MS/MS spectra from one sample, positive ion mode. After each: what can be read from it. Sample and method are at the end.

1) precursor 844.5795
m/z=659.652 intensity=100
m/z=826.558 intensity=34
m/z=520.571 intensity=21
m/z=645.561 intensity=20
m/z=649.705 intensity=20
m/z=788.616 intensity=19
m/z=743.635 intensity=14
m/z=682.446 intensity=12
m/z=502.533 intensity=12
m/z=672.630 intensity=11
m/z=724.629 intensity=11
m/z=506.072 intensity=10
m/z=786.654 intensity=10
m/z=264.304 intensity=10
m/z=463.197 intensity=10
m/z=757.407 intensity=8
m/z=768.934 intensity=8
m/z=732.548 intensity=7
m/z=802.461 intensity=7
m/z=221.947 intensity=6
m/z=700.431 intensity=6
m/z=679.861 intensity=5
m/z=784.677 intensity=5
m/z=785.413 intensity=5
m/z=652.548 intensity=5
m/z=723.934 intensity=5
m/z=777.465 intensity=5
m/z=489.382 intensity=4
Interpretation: Tentative composition C49H83NO8P+. RT = 45.9 min

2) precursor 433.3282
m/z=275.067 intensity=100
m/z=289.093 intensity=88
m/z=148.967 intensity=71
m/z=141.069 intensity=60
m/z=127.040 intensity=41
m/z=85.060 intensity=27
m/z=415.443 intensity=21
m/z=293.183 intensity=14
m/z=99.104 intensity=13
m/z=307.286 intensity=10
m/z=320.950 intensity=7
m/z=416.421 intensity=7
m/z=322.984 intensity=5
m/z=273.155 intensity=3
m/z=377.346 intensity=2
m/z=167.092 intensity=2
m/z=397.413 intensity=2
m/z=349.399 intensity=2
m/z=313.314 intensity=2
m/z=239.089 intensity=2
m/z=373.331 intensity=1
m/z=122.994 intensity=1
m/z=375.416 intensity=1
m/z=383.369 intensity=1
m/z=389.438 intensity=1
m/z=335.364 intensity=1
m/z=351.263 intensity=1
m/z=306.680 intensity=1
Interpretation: Tentative composition C27H45O4+. This scan alone may not settle the call. Some main peaks are unassigned, so the spectrum may be mixed. RT = 45.5 min

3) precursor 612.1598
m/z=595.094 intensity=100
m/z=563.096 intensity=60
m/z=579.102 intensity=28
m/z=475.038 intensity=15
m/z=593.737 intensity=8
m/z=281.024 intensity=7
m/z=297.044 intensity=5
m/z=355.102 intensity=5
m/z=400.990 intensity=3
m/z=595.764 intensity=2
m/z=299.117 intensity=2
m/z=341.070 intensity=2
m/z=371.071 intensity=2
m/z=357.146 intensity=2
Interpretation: Reads as siloxane background ion. This scan alone may not settle the call. Confidence 0.93. RT = 45.2 min

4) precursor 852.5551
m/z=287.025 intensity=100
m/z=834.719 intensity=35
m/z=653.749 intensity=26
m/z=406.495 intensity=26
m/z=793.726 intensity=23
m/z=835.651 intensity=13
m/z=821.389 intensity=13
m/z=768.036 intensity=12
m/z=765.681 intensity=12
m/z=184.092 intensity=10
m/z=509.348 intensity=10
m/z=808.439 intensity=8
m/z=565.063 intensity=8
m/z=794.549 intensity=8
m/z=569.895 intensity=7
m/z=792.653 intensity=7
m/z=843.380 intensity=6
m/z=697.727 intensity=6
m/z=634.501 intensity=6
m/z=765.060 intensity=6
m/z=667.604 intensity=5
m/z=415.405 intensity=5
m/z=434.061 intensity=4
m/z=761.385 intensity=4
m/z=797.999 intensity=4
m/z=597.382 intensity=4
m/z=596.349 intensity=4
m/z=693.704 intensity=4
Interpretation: Tentative composition C43H83NO13P+. This ion alone may not settle the call. Some main peaks are unassigned, so the spectrum may be mixed. RT = 44.6 min

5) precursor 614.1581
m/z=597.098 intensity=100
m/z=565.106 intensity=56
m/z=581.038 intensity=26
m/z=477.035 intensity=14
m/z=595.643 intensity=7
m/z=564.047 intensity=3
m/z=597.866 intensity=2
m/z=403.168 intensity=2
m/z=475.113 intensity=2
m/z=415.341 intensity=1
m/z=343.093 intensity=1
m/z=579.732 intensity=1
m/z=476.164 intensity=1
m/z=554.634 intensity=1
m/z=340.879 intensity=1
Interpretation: Reads as siloxane background ion. This scan alone may not settle the call. Confidence 0.93. RT = 45.7 min

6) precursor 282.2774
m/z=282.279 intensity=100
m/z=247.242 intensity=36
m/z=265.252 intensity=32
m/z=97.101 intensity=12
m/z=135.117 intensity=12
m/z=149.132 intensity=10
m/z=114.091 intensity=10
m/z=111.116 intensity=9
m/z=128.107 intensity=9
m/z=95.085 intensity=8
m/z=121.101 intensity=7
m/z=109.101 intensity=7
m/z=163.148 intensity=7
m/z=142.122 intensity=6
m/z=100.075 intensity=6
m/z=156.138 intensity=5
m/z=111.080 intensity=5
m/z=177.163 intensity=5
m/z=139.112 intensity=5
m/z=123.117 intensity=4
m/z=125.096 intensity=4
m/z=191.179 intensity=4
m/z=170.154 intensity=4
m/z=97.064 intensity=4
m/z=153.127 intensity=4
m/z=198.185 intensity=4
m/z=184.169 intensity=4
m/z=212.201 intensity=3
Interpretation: Tentatively the lipid FA 18:1 amide (C18H35NO, [M+H]+). Confidence 0.61. RT = 45.3 min

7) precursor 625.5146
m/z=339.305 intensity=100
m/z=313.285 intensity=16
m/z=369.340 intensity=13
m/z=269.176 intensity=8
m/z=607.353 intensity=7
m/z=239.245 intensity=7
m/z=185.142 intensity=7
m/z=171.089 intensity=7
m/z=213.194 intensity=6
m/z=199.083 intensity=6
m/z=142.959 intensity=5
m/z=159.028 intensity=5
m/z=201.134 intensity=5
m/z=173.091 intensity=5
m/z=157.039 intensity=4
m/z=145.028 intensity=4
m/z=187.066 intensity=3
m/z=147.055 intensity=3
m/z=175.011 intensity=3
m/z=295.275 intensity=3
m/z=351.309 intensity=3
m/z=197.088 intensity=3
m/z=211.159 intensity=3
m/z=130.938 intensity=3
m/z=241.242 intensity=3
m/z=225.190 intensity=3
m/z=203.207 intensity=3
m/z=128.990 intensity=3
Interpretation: Likely formula C41H70O5 ([M+H-H2O]+, ion C41H69O4+). This scan alone may not settle the call. Confidence 0.92. RT = 45.5 min

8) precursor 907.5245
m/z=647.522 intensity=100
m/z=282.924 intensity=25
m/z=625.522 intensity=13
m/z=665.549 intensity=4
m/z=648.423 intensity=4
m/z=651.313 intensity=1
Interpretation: Likely formula C47H81O13P ([M+Na]+, ion C47H81NaO13P+). This scan alone may not settle the call. Confidence 0.91. RT = 45.6 min

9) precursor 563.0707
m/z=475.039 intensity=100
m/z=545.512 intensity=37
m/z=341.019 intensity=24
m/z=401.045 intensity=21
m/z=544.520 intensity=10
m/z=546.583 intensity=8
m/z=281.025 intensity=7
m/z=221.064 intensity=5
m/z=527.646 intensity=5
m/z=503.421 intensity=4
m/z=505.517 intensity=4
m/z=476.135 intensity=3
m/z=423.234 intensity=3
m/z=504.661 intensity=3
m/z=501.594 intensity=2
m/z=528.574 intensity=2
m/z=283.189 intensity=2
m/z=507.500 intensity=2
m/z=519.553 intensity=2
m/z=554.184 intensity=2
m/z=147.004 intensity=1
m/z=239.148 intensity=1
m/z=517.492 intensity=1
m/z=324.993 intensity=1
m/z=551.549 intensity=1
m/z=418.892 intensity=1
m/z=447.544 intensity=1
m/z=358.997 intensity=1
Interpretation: Reads as siloxane background ion. This scan alone may not settle the call. Confidence 0.93. RT = 45.4 min

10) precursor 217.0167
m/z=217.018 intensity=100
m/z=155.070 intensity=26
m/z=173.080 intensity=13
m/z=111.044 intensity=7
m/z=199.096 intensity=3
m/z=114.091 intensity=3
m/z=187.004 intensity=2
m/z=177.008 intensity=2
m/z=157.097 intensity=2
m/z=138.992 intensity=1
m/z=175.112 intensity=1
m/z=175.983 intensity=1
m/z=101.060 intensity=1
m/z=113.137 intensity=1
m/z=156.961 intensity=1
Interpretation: Low-mass fragments fit 111.044 C6H7O2+. RT = 44.6 min

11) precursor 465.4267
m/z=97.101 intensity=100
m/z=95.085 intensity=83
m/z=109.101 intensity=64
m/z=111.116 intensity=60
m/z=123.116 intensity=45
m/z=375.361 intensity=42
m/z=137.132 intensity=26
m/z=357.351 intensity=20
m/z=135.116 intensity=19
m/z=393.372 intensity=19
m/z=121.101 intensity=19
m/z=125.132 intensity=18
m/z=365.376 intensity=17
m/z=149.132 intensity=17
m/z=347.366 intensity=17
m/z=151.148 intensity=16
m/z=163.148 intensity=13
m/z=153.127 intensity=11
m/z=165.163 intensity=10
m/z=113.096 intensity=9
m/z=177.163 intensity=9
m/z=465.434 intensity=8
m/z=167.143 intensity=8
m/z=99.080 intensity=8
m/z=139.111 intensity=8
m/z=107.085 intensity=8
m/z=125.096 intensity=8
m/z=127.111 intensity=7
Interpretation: Tentative composition C30H57O3+. Confidence 0.58. RT = 45.4 min

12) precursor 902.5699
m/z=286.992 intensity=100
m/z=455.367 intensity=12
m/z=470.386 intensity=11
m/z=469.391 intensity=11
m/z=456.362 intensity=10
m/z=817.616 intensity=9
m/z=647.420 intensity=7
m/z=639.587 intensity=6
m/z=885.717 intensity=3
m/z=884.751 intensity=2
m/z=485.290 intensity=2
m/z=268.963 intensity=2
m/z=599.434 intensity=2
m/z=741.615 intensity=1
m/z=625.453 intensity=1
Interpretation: Ion formula C47H85NO13P+; adduct and structure open. This ion alone may not settle the call. RT = 45.6 min

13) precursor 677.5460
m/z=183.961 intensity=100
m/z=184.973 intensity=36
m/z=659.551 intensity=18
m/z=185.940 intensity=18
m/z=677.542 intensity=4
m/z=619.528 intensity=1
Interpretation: Reads as inorganic or metal-containing ion. Confidence 0.80. RT = 44.7 min

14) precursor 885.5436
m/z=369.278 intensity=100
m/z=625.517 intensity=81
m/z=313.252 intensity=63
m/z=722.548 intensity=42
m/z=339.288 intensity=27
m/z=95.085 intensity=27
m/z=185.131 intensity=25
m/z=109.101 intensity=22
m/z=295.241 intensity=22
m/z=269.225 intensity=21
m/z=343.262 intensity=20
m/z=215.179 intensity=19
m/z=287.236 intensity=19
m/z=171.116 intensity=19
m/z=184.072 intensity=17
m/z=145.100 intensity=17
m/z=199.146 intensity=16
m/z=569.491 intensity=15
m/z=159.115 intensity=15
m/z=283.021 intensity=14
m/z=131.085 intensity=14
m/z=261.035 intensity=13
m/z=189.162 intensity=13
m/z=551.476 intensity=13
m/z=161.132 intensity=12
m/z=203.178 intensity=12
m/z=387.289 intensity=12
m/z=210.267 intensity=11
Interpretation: Likely formula C47H81O13P ([M+H]+, ion C47H82O13P+). Confidence 0.74. RT = 45.8 min

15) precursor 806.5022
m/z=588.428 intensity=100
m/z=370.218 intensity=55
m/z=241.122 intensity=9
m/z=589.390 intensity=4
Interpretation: Likely formula C48H69N3O6 ([M+Na]+, ion C48H69N3NaO6+). This scan alone may not settle the call. Confidence 0.75. RT = 45.9 min.
Candidates for C48H69N3O6 [M+Na]+, with the chance of each: Irganox 3114, CC(C)(C)c1cc(Cn2c(=O)n(Cc3cc(C(C)(C)C)c(O)c(C(C)(C)C)c3)c(=O)n(Cc3cc(C(C)(C)C)c(O)c(C(C)(C)C)c3)c2=O)cc(C(C)(C)C)c1O 30%; other 70%

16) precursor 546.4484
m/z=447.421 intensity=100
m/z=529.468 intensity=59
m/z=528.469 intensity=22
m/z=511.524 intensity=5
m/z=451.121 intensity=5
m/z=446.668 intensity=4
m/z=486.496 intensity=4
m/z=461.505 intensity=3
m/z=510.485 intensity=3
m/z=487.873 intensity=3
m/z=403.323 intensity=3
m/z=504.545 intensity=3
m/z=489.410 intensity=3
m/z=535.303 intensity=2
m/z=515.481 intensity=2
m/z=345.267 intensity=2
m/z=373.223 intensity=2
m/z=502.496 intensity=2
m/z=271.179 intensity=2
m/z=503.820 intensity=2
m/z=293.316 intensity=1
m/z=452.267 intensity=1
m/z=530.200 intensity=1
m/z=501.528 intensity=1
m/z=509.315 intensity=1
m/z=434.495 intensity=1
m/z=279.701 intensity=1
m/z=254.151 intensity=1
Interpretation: Tentative composition C34H60NO4+. RT = 45.1 min

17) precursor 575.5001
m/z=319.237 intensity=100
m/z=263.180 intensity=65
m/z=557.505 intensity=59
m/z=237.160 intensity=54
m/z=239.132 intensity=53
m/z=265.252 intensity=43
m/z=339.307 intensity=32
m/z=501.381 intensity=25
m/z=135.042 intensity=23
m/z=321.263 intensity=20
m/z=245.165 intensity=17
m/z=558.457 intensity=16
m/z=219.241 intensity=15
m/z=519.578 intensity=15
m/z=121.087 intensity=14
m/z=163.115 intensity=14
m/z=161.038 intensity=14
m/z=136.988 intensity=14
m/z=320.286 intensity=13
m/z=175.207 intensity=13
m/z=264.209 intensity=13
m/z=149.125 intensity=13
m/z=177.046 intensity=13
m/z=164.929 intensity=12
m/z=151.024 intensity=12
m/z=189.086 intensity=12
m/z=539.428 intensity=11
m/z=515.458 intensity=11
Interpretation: Tentative composition C37H67O4+. This scan alone may not settle the call. RT = 45.2 min

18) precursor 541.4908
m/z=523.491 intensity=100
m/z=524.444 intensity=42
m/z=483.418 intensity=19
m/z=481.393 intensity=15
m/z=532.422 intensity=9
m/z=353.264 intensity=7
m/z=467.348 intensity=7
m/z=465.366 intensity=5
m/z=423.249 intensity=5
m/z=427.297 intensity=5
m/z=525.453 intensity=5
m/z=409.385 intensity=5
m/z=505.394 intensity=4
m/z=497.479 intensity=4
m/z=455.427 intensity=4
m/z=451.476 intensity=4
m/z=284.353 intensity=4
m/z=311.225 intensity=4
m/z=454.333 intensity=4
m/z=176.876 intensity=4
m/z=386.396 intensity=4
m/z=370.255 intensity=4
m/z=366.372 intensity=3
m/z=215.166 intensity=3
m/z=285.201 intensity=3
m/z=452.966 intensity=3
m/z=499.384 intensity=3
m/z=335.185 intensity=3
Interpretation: Tentative composition C32H65N2O4+. This scan alone may not settle the call. Some main peaks are unassigned, so the spectrum may be mixed. RT = 45.3 min

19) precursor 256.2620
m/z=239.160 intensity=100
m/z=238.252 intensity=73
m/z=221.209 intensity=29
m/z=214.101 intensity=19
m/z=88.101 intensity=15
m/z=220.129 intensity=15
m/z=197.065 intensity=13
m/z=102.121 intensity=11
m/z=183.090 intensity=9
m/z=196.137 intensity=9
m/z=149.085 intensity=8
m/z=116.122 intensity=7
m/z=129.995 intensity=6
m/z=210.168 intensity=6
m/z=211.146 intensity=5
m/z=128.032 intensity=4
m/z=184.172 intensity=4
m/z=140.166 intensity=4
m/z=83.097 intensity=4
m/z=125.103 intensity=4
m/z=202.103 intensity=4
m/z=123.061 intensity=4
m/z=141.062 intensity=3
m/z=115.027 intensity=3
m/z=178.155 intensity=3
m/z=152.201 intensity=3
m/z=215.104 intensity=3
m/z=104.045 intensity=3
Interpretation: Tentative composition C16H34NO+. Some main peaks are unassigned, so the spectrum may be mixed. RT = 45.4 min

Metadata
Source: Homo sapiens
MS platform: LTQ Orbitrap Velos
Sample: method: lipidomics, positive mode; treatment: MERS-CoV delta35 mutant infection; time: 3 hours; material: Calu-3 2B4 cells
Data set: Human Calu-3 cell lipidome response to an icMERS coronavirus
